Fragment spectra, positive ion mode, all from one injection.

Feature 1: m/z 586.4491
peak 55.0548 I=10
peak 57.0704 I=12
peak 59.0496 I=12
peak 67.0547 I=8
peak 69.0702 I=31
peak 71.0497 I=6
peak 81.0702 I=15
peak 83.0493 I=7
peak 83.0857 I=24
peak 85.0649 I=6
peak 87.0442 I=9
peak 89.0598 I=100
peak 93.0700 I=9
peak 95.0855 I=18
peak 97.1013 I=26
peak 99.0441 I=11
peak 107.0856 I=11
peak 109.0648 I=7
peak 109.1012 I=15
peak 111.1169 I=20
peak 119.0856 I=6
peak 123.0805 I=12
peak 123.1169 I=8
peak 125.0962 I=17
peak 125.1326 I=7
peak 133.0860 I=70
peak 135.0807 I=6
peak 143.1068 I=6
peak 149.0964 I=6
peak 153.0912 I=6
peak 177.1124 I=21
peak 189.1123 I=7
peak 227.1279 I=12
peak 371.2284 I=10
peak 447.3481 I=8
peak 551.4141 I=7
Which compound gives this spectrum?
[M+NH4]+ of C29H60O10; a weak lead is CCCCCCCCCCCOCCOCCOCCOCCOCCOCCOCCOCCOCCO or something close to it. Eluted at 3.6 min.
Peak formulas, by exact mass: 55.0548 C4H7+; 57.0704 C4H9+; 59.0496 C3H7O+; 67.0547 C5H7+; 69.0702 C5H9+; 71.0497 C4H7O+; 81.0702 C6H9+; 83.0493 C5H7O+; 83.0857 C6H11+; 85.0649 C5H9O+; 87.0442 C4H7O2+; 89.0598 C4H9O2+; 93.0700 C7H9+; 95.0855 C7H11+; 97.1013 C7H13+; 99.0441 C5H7O2+; 107.0856 C8H11+; 109.0648 C7H9O+; 109.1012 C8H13+; 111.1169 C8H15+; 119.0856 C9H11+; 123.0805 C8H11O+; 123.1169 C9H15+; 125.0962 C8H13O+; 125.1326 C9H17+; 133.0860 C6H13O3+; 135.0807 C9H11O+; 143.1068 C8H15O2+; 149.0964 C10H13O+; 153.0912 C9H13O2+; 177.1124 C8H17O4+; 189.1123 C9H17O4+; 227.1279 C12H19O4+; 371.2284 C16H35O9+; 551.4141 C29H59O9+ loss of H2O + NH3
Structure candidates for C29H60O10 [M+NH4]+, most likely first: CCCCCCCCCCCC(O)COCCOCCOCCOCCOCCOCCOCCOCCO (in silico), p=11%; CCCCCCCCCCCOCCOCCOCCOCCOCCOCCOCCOCCOCCO, p=5%; other, p=84%

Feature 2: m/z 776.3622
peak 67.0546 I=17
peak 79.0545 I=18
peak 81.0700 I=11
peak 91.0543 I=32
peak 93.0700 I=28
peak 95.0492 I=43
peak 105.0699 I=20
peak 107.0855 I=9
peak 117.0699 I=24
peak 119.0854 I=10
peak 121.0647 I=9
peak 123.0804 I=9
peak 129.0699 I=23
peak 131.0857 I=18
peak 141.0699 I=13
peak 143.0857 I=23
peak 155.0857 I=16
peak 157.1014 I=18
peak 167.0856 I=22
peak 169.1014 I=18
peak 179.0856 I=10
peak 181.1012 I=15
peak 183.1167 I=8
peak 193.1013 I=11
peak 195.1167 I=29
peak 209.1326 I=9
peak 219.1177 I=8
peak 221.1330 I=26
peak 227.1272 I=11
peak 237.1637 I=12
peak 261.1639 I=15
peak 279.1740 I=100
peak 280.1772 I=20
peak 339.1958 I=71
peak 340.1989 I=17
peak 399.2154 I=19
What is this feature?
Fragments with one fitting formula: 169.1014 C13H13+, 157.1014 C12H13+, 155.0857 C12H11+, 143.0857 C11H11+, 141.0699 C11H9+, 131.0857 C10H11+, 129.0699 C10H9+, 119.0854 C9H11+, 117.0699 C9H9+, 107.0855 C8H11+, 105.0699 C8H9+, 93.0700 C7H9+, 91.0543 C7H7+, 81.0700 C6H9+, 79.0545 C6H7+, 67.0546 C5H7+. Eluted at 3.6 min.

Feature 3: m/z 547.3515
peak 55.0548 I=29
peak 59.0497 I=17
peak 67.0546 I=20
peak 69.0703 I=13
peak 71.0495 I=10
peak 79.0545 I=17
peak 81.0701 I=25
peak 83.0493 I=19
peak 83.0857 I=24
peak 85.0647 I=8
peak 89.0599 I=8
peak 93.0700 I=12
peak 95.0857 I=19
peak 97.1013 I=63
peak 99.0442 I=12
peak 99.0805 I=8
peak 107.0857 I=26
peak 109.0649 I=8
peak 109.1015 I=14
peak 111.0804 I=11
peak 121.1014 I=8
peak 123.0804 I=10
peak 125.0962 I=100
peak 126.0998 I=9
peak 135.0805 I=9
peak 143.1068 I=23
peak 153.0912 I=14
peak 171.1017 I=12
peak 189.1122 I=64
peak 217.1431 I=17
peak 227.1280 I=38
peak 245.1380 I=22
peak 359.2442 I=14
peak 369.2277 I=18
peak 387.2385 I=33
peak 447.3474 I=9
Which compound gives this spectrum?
Fragments with one fitting formula: 121.1014 C9H13+, 109.1015 C8H13+, 107.0857 C8H11+, 97.1013 C7H13+, 95.0857 C7H11+, 93.0700 C7H9+, 89.0599 C4H9O2+, 83.0857 C6H11+, 83.0493 C5H7O+, 81.0701 C6H9+, 79.0545 C6H7+, 71.0495 C4H7O+, 69.0703 C5H9+, 67.0546 C5H7+, 59.0497 C3H7O+, 55.0548 C4H7+. Tentative formulas, best first: C34H47N2O4+ 0.09. Eluted at 3.5 min.

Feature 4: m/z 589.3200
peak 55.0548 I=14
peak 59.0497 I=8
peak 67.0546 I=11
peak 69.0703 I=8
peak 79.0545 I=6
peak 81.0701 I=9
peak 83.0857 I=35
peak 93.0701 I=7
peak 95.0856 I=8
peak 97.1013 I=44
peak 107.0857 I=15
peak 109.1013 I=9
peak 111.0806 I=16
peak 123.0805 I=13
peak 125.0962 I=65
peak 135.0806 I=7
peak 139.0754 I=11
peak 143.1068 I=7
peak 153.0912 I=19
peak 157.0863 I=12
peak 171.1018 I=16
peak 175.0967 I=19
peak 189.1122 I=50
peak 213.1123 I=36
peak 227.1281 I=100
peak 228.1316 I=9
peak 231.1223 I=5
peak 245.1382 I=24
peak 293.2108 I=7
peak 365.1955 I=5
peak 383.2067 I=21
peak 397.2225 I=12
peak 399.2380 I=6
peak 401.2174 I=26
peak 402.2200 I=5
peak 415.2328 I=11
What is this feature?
Tentative composition C29H49O12+. Eluted at 3.5 min.
Peak formulas, by exact mass: 55.0548 C4H7+; 59.0497 C3H7O+; 67.0546 C5H7+; 69.0703 C5H9+; 79.0545 C6H7+; 81.0701 C6H9+; 83.0857 C6H11+; 93.0701 C7H9+; 95.0856 C7H11+; 97.1013 C7H13+; 107.0857 C8H11+; 109.1013 C8H13+; 111.0806 C7H11O+; 123.0805 C8H11O+; 125.0962 C8H13O+; 135.0806 C9H11O+; 139.0754 C8H11O2+; 143.1068 C8H15O2+; 153.0912 C9H13O2+; 157.0863 C8H13O3+; 171.1018 C9H15O3+; 175.0967 C8H15O4+; 189.1122 C9H17O4+; 213.1123 C11H17O4+; 227.1281 C12H19O4+; 231.1223 C11H19O5+; 245.1382 C12H21O5+; 293.2108 C18H29O3+; 365.1955 C20H29O6+; 383.2067 C20H31O7+; 397.2225 C21H33O7+; 399.2380 C21H35O7+; 401.2174 C20H33O8+; 415.2328 C21H35O8+

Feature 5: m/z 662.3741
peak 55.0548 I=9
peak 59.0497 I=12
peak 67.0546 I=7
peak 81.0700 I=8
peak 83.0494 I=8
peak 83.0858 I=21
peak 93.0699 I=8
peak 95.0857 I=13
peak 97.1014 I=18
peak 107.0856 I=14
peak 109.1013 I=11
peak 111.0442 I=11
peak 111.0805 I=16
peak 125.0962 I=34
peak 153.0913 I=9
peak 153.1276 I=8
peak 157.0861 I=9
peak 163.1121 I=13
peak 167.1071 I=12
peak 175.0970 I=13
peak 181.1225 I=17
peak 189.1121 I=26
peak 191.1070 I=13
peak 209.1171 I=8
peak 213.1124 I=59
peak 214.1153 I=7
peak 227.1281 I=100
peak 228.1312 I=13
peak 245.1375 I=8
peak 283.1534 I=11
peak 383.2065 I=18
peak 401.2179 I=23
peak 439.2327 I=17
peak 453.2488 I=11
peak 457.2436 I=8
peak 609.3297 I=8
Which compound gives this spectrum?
Tentative composition C32H56NO13+. Eluted at 3.6 min.
Peak formulas, by exact mass: 55.0548 C4H7+; 59.0497 C3H7O+; 67.0546 C5H7+; 81.0700 C6H9+; 83.0494 C5H7O+; 83.0858 C6H11+; 93.0699 C7H9+; 95.0857 C7H11+; 97.1014 C7H13+; 107.0856 C8H11+; 109.1013 C8H13+; 111.0442 C6H7O2+; 111.0805 C7H11O+; 125.0962 C8H13O+; 153.0913 C9H13O2+; 153.1276 C10H17O+; 157.0861 C8H13O3+; 163.1121 C11H15O+; 167.1071 C10H15O2+; 175.0970 C8H15O4+; 181.1225 C11H17O2+; 189.1121 C9H17O4+; 191.1070 C12H15O2+; 209.1171 C12H17O3+; 213.1124 C11H17O4+; 227.1281 C12H19O4+; 245.1375 C12H21O5+; 283.1534 C15H23O5+; 383.2065 C20H31O7+; 401.2179 C20H33O8+; 439.2327 C23H35O8+; 453.2488 C24H37O8+; 457.2436 C23H37O9+; 609.3297 C32H49O11+ loss of 2 H2O + NH3

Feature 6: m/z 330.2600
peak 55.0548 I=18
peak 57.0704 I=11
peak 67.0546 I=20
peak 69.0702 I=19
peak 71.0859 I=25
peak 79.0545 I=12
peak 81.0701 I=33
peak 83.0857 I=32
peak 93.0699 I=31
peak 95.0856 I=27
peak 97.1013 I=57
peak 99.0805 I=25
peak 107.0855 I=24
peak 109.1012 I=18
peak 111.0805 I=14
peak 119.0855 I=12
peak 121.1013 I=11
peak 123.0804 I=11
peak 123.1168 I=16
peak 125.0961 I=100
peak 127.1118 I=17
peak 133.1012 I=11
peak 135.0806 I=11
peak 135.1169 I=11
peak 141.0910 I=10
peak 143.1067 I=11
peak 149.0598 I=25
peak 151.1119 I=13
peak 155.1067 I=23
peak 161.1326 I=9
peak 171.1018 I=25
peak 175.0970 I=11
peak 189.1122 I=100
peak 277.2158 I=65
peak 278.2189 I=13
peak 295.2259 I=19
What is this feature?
Fragments with one fitting formula: 123.1168 C9H15+, 121.1013 C9H13+, 119.0855 C9H11+, 109.1012 C8H13+, 107.0855 C8H11+, 97.1013 C7H13+, 95.0856 C7H11+, 93.0699 C7H9+, 83.0857 C6H11+, 81.0701 C6H9+, 79.0545 C6H7+, 71.0859 C5H11+, 69.0702 C5H9+, 67.0546 C5H7+, 57.0704 C4H9+, 55.0548 C4H7+. Eluted at 3.6 min.

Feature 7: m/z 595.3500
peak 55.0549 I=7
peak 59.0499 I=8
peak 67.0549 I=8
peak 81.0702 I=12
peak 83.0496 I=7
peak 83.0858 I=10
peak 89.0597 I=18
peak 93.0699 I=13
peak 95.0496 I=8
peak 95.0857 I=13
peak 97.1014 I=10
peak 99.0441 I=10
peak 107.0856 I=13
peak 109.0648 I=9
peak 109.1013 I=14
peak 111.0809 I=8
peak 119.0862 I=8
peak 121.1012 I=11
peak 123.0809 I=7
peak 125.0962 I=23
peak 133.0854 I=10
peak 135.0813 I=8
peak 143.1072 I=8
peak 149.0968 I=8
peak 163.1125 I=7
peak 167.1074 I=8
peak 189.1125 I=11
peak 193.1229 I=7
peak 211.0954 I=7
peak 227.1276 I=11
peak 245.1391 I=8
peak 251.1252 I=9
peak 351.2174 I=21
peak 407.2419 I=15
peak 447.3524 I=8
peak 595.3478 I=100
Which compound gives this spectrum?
Tentative composition C32H51O10+. A better scan would help confirm this. Eluted at 3.6 min.
Peak formulas, by exact mass: 55.0549 C4H7+; 59.0499 C3H7O+; 67.0549 C5H7+; 81.0702 C6H9+; 83.0496 C5H7O+; 83.0858 C6H11+; 89.0597 C4H9O2+; 93.0699 C7H9+; 95.0496 C6H7O+; 95.0857 C7H11+; 97.1014 C7H13+; 99.0441 C5H7O2+; 107.0856 C8H11+; 109.0648 C7H9O+; 109.1013 C8H13+; 111.0809 C7H11O+; 119.0862 C9H11+; 121.1012 C9H13+; 123.0809 C8H11O+; 125.0962 C8H13O+; 133.0854 C6H13O3+; 135.0813 C9H11O+; 143.1072 C8H15O2+; 149.0968 C10H13O+; 163.1125 C11H15O+; 167.1074 C10H15O2+; 189.1125 C9H17O4+; 193.1229 C12H17O2+; 227.1276 C12H19O4+; 245.1391 C12H21O5+; 351.2174 C20H31O5+; 407.2419 C23H35O6+; 595.3478 precursor

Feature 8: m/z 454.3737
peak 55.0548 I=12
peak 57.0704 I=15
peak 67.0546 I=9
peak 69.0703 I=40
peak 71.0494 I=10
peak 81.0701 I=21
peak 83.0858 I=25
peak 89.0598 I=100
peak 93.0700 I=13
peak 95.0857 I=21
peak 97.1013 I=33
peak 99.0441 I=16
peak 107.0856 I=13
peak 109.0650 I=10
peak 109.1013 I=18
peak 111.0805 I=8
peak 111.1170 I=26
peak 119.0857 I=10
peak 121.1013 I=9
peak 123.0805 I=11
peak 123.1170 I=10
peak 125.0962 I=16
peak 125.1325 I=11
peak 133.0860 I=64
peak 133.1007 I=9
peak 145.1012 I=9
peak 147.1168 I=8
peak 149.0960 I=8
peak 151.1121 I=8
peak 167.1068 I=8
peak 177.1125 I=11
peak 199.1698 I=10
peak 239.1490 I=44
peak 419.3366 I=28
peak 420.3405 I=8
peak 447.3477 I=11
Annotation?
Ion C23H52NO7+, likely [M+NH4]+ of C23H48O7; structure open. A better scan would help confirm this. Eluted at 3.5 min.
Peak formulas, by exact mass: 55.0548 C4H7+; 57.0704 C4H9+; 67.0546 C5H7+; 69.0703 C5H9+; 71.0494 C4H7O+; 81.0701 C6H9+; 83.0858 C6H11+; 89.0598 C4H9O2+; 93.0700 C7H9+; 95.0857 C7H11+; 97.1013 C7H13+; 99.0441 C5H7O2+; 107.0856 C8H11+; 109.0650 C7H9O+; 109.1013 C8H13+; 111.0805 C7H11O+; 111.1170 C8H15+; 119.0857 C9H11+; 121.1013 C9H13+; 123.0805 C8H11O+; 123.1170 C9H15+; 125.0962 C8H13O+; 125.1325 C9H17+; 133.0860 C6H13O3+; 133.1007 C10H13+; 145.1012 C11H13+; 147.1168 C11H15+; 149.0960 C10H13O+; 151.1121 C10H15O+; 167.1068 C10H15O2+; 177.1125 C8H17O4+; 199.1698 C12H23O2+; 239.1490 C10H23O6+; 419.3366 C23H47O6+ loss of H2O + NH3

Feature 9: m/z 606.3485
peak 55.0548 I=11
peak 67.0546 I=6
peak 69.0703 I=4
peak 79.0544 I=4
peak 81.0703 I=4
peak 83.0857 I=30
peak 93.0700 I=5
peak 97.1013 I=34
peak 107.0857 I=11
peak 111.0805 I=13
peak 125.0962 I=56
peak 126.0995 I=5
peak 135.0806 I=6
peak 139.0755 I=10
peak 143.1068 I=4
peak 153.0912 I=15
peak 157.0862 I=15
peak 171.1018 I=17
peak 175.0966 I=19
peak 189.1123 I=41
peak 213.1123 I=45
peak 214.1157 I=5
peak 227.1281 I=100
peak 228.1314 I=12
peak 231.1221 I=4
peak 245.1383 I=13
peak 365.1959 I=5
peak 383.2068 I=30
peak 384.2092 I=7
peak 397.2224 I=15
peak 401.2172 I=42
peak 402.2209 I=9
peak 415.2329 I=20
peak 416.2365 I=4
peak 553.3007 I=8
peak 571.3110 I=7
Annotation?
Tentative composition C29H52NO12+. Eluted at 3.5 min.
Peak formulas, by exact mass: 55.0548 C4H7+; 67.0546 C5H7+; 69.0703 C5H9+; 79.0544 C6H7+; 83.0857 C6H11+; 93.0700 C7H9+; 97.1013 C7H13+; 107.0857 C8H11+; 111.0805 C7H11O+; 125.0962 C8H13O+; 135.0806 C9H11O+; 139.0755 C8H11O2+; 153.0912 C9H13O2+; 157.0862 C8H13O3+; 171.1018 C9H15O3+; 175.0966 C8H15O4+; 189.1123 C9H17O4+; 213.1123 C11H17O4+; 227.1281 C12H19O4+; 231.1221 C11H19O5+; 245.1383 C12H21O5+; 383.2068 C20H31O7+; 397.2224 C21H33O7+; 401.2172 C20H33O8+; 415.2329 C21H35O8+; 553.3007 C29H45O10+ loss of 2 H2O + NH3; 571.3110 C29H47O11+ loss of H2O + NH3

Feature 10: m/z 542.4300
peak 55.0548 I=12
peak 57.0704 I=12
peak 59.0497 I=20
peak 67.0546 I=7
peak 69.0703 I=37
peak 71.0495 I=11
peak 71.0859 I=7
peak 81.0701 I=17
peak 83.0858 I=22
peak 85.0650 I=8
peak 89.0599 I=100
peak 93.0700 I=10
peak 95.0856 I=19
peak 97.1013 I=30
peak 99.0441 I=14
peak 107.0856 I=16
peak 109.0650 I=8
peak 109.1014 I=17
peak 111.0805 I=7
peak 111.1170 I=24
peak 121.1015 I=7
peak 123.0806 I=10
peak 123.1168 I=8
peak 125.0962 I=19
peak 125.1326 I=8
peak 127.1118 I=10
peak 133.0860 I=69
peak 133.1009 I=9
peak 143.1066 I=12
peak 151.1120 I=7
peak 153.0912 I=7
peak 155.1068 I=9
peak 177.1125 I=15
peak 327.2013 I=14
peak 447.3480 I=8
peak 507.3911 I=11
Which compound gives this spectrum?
Ion C27H60NO9+, likely [M+NH4]+ of C27H56O9; structure open. Eluted at 3.5 min.
Peak formulas, by exact mass: 55.0548 C4H7+; 57.0704 C4H9+; 59.0497 C3H7O+; 67.0546 C5H7+; 69.0703 C5H9+; 71.0495 C4H7O+; 71.0859 C5H11+; 81.0701 C6H9+; 83.0858 C6H11+; 85.0650 C5H9O+; 89.0599 C4H9O2+; 93.0700 C7H9+; 95.0856 C7H11+; 97.1013 C7H13+; 99.0441 C5H7O2+; 107.0856 C8H11+; 109.0650 C7H9O+; 109.1014 C8H13+; 111.0805 C7H11O+; 111.1170 C8H15+; 121.1015 C9H13+; 123.0806 C8H11O+; 123.1168 C9H15+; 125.0962 C8H13O+; 125.1326 C9H17+; 127.1118 C8H15O+; 133.0860 C6H13O3+; 133.1009 C10H13+; 143.1066 C8H15O2+; 151.1120 C10H15O+; 153.0912 C9H13O2+; 155.1068 C9H15O2+; 177.1125 C8H17O4+; 327.2013 C14H31O8+; 507.3911 C27H55O8+ loss of H2O + NH3
Structure candidates for C27H56O9 [M+NH4]+, most likely first: CCCCCCCCCCCC(O)COCCOCCOCCOCCOCCOCCOCCO (in silico), p=9%; CCCCCCCCCCCCOCOCCOCCOCCOCCOCCOCCOCCO, p=5%; other, p=86%

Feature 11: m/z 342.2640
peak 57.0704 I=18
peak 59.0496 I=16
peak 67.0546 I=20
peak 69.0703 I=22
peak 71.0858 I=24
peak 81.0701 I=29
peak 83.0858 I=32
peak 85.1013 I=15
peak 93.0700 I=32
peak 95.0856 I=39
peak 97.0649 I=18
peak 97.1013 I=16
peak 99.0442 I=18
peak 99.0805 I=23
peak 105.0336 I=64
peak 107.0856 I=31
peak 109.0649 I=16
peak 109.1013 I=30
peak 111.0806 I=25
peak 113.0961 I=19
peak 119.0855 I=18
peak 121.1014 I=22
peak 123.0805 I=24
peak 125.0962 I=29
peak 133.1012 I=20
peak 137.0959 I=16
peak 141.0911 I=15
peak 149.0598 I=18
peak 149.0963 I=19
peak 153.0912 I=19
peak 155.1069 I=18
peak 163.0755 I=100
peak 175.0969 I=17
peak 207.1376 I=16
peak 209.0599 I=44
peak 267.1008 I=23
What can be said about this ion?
Tentative composition C19H36NO4+. Eluted at 3.5 min.
Peak formulas, by exact mass: 57.0704 C4H9+; 59.0496 C3H7O+; 67.0546 C5H7+; 69.0703 C5H9+; 71.0858 C5H11+; 81.0701 C6H9+; 83.0858 C6H11+; 85.1013 C6H13+; 93.0700 C7H9+; 95.0856 C7H11+; 97.0649 C6H9O+; 97.1013 C7H13+; 99.0442 C5H7O2+; 99.0805 C6H11O+; 105.0336 C7H5O+; 107.0856 C8H11+; 109.0649 C7H9O+; 109.1013 C8H13+; 111.0806 C7H11O+; 113.0961 C7H13O+; 119.0855 C9H11+; 121.1014 C9H13+; 123.0805 C8H11O+; 125.0962 C8H13O+; 133.1012 C10H13+; 137.0959 C9H13O+; 141.0911 C8H13O2+; 149.0598 C9H9O2+; 149.0963 C10H13O+; 153.0912 C9H13O2+; 155.1069 C9H15O2+; 163.0755 C10H11O2+; 175.0969 C8H15O4+

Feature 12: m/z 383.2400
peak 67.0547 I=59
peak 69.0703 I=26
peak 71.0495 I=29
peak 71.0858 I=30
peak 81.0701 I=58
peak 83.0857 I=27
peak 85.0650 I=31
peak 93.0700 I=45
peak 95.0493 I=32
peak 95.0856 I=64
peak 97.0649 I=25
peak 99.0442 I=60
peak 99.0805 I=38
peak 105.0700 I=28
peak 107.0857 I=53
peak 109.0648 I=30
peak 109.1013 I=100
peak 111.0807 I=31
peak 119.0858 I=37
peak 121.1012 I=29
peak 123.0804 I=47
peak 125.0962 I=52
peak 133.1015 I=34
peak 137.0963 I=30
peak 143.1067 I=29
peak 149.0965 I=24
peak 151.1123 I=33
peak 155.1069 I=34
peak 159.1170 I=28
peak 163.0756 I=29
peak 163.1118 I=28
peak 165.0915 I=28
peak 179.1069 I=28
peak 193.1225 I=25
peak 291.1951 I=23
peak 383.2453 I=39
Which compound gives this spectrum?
Tentative composition C19H36NaO6+. This ion alone may not settle the call. Eluted at 3.6 min.
Peak formulas, by exact mass: 67.0547 C5H7+; 69.0703 C5H9+; 71.0495 C4H7O+; 71.0858 C5H11+; 81.0701 C6H9+; 83.0857 C6H11+; 85.0650 C5H9O+; 93.0700 C7H9+; 95.0493 C6H7O+; 95.0856 C7H11+; 97.0649 C6H9O+; 99.0442 C5H7O2+; 99.0805 C6H11O+; 105.0700 C8H9+; 107.0857 C8H11+; 109.0648 C7H9O+; 109.1013 C8H13+; 111.0807 C7H11O+; 119.0858 C9H11+; 121.1012 C9H13+; 123.0804 C8H11O+; 125.0962 C8H13O+; 133.1015 C10H13+; 137.0963 C9H13O+; 143.1067 C8H15O2+; 149.0965 C10H13O+; 151.1123 C10H15O+; 155.1069 C9H15O2+; 159.1170 C12H15+; 163.0756 C10H11O2+; 163.1118 C11H15O+; 165.0915 C10H13O2+; 179.1069 C11H15O2+; 193.1225 C12H17O2+; 291.1951 C18H27O3+ loss of CH9NaO3

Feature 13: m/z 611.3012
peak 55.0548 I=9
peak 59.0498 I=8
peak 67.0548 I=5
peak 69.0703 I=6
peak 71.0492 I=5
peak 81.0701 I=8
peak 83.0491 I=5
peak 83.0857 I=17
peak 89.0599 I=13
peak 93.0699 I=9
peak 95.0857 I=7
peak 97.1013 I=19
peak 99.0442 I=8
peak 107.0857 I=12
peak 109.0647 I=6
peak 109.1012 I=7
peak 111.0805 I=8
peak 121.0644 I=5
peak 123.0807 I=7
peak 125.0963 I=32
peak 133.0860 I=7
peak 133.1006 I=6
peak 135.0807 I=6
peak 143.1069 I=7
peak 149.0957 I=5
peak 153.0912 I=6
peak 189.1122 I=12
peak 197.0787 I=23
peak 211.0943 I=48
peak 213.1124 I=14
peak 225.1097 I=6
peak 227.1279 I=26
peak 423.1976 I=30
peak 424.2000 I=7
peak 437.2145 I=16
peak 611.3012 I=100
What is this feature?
Tentative composition C29H48NaO12+. Eluted at 3.5 min.
Peak formulas, by exact mass: 55.0548 C4H7+; 59.0498 C3H7O+; 67.0548 C5H7+; 69.0703 C5H9+; 71.0492 C4H7O+; 81.0701 C6H9+; 83.0491 C5H7O+; 83.0857 C6H11+; 89.0599 C4H9O2+; 93.0699 C7H9+; 95.0857 C7H11+; 97.1013 C7H13+; 99.0442 C5H7O2+; 107.0857 C8H11+; 109.0647 C7H9O+; 109.1012 C8H13+; 111.0805 C7H11O+; 121.0644 C8H9O+; 123.0807 C8H11O+; 125.0963 C8H13O+; 133.0860 C6H13O3+; 133.1006 C10H13+; 135.0807 C9H11O+; 143.1069 C8H15O2+; 149.0957 C10H13O+; 153.0912 C9H13O2+; 189.1122 C9H17O4+; 197.0787 C8H14NaO4+; 211.0943 C9H16NaO4+; 213.1124 C11H17O4+; 225.1097 C10H18NaO4+; 227.1279 C12H19O4+; 423.1976 C20H32NaO8+; 437.2145 C21H34NaO8+; 611.3012 precursor

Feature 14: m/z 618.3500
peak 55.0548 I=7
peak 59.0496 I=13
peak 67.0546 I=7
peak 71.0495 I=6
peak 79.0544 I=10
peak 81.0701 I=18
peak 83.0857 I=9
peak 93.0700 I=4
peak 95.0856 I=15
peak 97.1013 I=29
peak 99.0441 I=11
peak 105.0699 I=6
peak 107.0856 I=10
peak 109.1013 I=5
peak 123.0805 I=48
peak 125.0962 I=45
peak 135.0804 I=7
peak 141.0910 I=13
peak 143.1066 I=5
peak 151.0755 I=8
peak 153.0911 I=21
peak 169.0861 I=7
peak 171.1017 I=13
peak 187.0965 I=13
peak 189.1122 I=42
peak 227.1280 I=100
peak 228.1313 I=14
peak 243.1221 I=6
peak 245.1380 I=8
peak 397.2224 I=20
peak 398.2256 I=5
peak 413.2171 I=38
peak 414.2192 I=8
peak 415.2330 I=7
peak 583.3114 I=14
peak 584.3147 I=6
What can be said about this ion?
Tentative composition C30H52NO12+. This ion alone may not settle the call. Eluted at 3.6 min.
Peak formulas, by exact mass: 55.0548 C4H7+; 59.0496 C3H7O+; 67.0546 C5H7+; 71.0495 C4H7O+; 79.0544 C6H7+; 81.0701 C6H9+; 83.0857 C6H11+; 93.0700 C7H9+; 95.0856 C7H11+; 97.1013 C7H13+; 99.0441 C5H7O2+; 105.0699 C8H9+; 107.0856 C8H11+; 109.1013 C8H13+; 123.0805 C8H11O+; 125.0962 C8H13O+; 135.0804 C9H11O+; 141.0910 C8H13O2+; 143.1066 C8H15O2+; 151.0755 C9H11O2+; 153.0911 C9H13O2+; 169.0861 C9H13O3+; 171.1017 C9H15O3+; 187.0965 C9H15O4+; 189.1122 C9H17O4+; 227.1280 C12H19O4+; 243.1221 C12H19O5+; 245.1380 C12H21O5+; 397.2224 C21H33O7+; 413.2171 C21H33O8+; 415.2330 C21H35O8+; 583.3114 C30H47O11+ loss of H2O + NH3

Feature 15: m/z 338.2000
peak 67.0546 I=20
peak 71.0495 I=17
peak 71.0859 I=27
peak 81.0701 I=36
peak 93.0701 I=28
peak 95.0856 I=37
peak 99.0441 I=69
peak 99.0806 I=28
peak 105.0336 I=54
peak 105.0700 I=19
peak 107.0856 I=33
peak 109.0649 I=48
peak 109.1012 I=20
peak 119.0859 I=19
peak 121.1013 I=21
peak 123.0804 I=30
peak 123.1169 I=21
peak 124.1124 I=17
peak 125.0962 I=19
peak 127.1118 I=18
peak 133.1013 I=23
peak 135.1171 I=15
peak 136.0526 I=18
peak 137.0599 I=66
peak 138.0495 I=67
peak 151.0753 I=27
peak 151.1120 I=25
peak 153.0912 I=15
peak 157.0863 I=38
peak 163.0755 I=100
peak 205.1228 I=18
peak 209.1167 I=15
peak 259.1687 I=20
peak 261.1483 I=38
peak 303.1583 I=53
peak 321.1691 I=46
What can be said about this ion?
Fragments with one fitting formula: 151.1120 C10H15O+, 135.1171 C10H15+, 133.1013 C10H13+, 124.1124 C8H14N+, 123.1169 C9H15+, 121.1013 C9H13+, 119.0859 C9H11+, 109.1012 C8H13+, 107.0856 C8H11+, 105.0700 C8H9+, 95.0856 C7H11+, 93.0701 C7H9+, 81.0701 C6H9+, 71.0859 C5H11+, 71.0495 C4H7O+, 67.0546 C5H7+. Tentative formulas, best first: C15H32NO5S+ 0.41. Eluted at 3.6 min.

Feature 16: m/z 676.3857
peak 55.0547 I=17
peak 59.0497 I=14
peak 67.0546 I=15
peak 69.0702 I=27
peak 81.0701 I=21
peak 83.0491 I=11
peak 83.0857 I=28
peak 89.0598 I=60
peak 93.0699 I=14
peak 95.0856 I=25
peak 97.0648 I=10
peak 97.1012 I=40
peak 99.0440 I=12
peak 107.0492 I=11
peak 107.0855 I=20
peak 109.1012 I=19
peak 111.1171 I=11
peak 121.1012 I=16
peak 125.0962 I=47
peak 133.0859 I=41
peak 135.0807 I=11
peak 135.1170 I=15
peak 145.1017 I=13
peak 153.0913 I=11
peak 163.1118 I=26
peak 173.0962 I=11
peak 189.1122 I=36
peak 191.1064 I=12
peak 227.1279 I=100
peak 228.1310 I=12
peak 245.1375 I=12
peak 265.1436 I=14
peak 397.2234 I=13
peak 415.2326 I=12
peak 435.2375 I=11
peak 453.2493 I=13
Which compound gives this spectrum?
Fragments with one fitting formula: 145.1017 C11H13+, 135.1170 C10H15+, 135.0807 C9H11O+, 121.1012 C9H13+, 111.1171 C8H15+, 109.1012 C8H13+, 107.0855 C8H11+, 97.1012 C7H13+, 95.0856 C7H11+, 93.0699 C7H9+, 89.0598 C4H9O2+, 83.0857 C6H11+, 81.0701 C6H9+, 69.0702 C5H9+, 67.0546 C5H7+, 59.0497 C3H7O+, 55.0547 C4H7+. Tentative formulas, best first: C40H54NO8+ 0.25. Eluted at 3.6 min.

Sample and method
Sample origin: Homo sapiens
Acquired on: Q Exactive
Extract: ethanol-water (9:1)
Method: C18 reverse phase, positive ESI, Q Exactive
Material: arm skin swab
Time: day 4
Keywords: SEED, untargeted metabolomics, fecal
